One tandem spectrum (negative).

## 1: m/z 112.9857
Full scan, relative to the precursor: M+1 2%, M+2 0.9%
Very strong (> 50 %):
68.996 [CF3- (CO2 lost)]
Medium (4–15 %):
71.963
Interpretation: [M-H]- of C2HF3O2; best candidate, uncertain: Trifluoroacetic acid, O=C(O)C(F)(F)F. (p = 0.51). RT = 7.7 min Energy setting: 57.
Chance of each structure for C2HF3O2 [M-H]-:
Trifluoroacetic acid, O=C(O)C(F)(F)F 0.51
2,2-difluoro-2-hydroxyacetyl fluoride, O=C(F)C(O)(F)F 0.05
3,3,4-trifluorodioxetane, FC1OOC1(F)F 0.04
other 0.40

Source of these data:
Species named by the depositors: Eggerthella lenta
MS platform: Thermo Q Exactive HF hybrid Orbitrap
This injection: chromatography: HILIC; ACQUITY UPLC BEH Amide (150 x 2.1mm,1.7um); sample: R_c_TP4i_1; time point: TP4; arg group: R; time: 56
Project: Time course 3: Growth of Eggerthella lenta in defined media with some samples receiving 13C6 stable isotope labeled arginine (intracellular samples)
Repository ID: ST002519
